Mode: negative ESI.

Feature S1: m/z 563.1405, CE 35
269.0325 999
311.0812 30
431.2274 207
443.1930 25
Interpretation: Composition C26H27O14-; not identified further. A better scan would help confirm this. Observed at 3905 s.

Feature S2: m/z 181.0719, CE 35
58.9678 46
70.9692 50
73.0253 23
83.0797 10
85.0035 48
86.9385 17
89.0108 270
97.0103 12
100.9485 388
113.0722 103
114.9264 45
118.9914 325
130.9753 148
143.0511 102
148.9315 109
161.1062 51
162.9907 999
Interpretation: Tentative composition C6H13O6-. Some main peaks are unassigned, so the spectrum may be mixed. The spectrum may be mixed. Observed at 3907 s.

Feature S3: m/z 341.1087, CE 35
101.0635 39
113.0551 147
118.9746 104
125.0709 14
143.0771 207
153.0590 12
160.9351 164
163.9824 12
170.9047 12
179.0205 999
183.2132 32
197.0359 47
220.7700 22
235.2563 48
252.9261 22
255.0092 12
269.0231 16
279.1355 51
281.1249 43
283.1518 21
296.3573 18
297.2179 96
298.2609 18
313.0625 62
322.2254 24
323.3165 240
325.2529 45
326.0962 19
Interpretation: Tentative composition C12H21O11-. (p = 0.66). Observed at 3908 s.
Annotated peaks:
179.0205 C5H7O7- (C7H14O4 lost)

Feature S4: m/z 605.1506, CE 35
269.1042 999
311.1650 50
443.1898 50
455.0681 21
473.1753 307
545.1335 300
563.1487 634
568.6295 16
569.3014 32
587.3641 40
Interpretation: Tentative composition C28H29O15-. A better scan would help confirm this. Observed at 3922 s.

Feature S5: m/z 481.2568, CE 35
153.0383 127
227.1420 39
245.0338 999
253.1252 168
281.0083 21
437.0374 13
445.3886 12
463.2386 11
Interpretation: Composition C22H42O9P-; not identified further. A better scan would help confirm this. Some main peaks are unassigned, so the spectrum may be mixed. Observed at 3931 s.

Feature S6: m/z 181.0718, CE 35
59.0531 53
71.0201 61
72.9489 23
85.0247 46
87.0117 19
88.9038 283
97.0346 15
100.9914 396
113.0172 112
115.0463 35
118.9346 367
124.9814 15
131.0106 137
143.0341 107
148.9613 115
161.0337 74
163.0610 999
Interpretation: C6H13O6-; most likely C6H14O6 as [M-H]-. No structure assigned. Some main peaks are unassigned, so the spectrum may be mixed. The spectrum may be mixed. Observed at 3939 s.

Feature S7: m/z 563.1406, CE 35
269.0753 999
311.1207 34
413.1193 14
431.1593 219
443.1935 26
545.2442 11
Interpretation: Composition C26H27O14-; not identified further. A better scan would help confirm this. Some main peaks are unassigned, so the spectrum may be mixed. Observed at 3940 s.

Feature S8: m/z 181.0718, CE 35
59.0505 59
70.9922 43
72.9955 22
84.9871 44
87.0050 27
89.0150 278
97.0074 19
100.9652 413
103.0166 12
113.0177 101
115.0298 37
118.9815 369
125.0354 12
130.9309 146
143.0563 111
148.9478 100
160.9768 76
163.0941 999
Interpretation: Tentative composition C6H13O6-. Some main peaks are unassigned, so the spectrum may be mixed. The spectrum may be mixed. Observed at 3977 s.

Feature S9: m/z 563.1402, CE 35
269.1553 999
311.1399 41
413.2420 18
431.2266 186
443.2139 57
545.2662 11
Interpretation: C26H27O14-; most likely C26H28O14 as [M-H]-. No structure assigned. A better scan would help confirm this. (p = 0.77). Observed at 3978 s.
Possible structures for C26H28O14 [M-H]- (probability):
Apiin, O=c1cc(-c2ccc(O)cc2)oc2cc(OC3OC(CO)C(O)C(O)C3OC3OCC(O)(CO)C3O)cc(O)c12 19%
O=c1cc(-c2ccc(O)cc2)oc2cc(OC3OC(CO)C(OC4OCC(O)(CO)C4O)C(O)C3O)cc(O)c12 3%
O=c1cc(-c2ccc(OC3OC(CO)C(OC4OC(CO)C(O)C4O)C(O)C3O)cc2)oc2cc(O)cc(O)c12 3%
lucidin 3-O-beta-primveroside, O=C1c2ccccc2C(=O)c2c1cc(OC1OC(COC3OCC(O)C(O)C3O)C(O)C(O)C1O)c(CO)c2O 3%
something else 72%
Annotated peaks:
269.1553 C18H21O2-

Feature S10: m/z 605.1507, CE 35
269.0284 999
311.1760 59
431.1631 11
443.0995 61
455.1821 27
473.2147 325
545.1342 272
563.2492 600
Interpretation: Tentative composition C28H29O15-. A better scan would help confirm this. Observed at 3992 s.

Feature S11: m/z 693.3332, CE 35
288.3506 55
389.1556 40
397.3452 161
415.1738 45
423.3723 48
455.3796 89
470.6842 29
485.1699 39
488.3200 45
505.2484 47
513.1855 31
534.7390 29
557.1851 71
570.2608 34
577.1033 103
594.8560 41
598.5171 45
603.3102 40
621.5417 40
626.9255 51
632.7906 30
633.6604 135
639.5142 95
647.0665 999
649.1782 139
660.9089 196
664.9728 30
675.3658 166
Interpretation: Tentative composition C32H53O16-. A better scan would help confirm this. Some main peaks are unassigned, so the spectrum may be mixed. Observed at 4001 s.

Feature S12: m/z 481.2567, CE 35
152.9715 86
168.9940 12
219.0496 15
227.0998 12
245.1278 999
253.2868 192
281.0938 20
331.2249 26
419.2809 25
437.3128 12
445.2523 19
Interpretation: Tentative composition C22H42O9P-. A better scan would help confirm this. Some main peaks are unassigned, so the spectrum may be mixed. Observed at 4002 s.

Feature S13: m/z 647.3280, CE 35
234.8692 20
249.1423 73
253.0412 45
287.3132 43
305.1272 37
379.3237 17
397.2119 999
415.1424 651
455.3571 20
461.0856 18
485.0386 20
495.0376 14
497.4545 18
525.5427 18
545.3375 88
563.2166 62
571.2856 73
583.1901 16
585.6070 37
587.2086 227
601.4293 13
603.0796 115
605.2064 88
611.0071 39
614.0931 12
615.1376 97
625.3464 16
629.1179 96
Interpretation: Tentative composition C31H51O14-. This ion alone may not settle the call. Observed at 4007 s.

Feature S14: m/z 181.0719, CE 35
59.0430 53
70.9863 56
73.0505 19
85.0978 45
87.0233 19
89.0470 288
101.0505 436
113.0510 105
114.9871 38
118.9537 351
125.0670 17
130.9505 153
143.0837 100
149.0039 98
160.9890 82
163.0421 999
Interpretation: Tentative composition C6H13O6-. A better scan would help confirm this. Some main peaks are unassigned, so the spectrum may be mixed. The spectrum may be mixed. Observed at 4010 s.

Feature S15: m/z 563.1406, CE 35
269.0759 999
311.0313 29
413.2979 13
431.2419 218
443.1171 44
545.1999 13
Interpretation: Composition C26H27O14-; not identified further. A better scan would help confirm this. Some main peaks are unassigned, so the spectrum may be mixed. Observed at 4011 s.

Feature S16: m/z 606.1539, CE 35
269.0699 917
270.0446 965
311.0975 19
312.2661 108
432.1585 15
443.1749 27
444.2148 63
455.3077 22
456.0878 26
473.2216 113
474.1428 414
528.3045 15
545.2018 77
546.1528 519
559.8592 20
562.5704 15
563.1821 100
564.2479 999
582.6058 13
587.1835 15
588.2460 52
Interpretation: Composition C28H29O15-; not identified further. What was isolated is the M+1 isotope of that ion. Observed at 4013 s.

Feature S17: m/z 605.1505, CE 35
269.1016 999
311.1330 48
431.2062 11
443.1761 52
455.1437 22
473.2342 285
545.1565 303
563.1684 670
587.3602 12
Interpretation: Composition C28H29O15-; not identified further. A better scan would help confirm this. Observed at 4028 s.

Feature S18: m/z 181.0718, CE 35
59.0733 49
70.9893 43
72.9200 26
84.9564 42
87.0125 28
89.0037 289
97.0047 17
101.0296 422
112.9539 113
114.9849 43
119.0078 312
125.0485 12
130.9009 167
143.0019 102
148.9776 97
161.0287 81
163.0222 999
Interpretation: Tentative composition C6H13O6-. A better scan would help confirm this. Some main peaks are unassigned, so the spectrum may be mixed. The spectrum may be mixed. Observed at 4049 s.

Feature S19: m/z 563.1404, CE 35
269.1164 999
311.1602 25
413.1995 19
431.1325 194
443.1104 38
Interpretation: Composition C26H27O14-; not identified further. A better scan would help confirm this. Observed at 4049 s.

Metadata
Listed for the study as a whole: Petroselinum crispum, blank sample
Acquired on: LTQ-FT (Thermo Fisher Scientific)
Sample: organism: Petroselinum crispum; cultivar: Paramount; treatment: greenhouse grown, 15N labeled; tissue: shoot
Dataset: LC-MS analysis of parsley
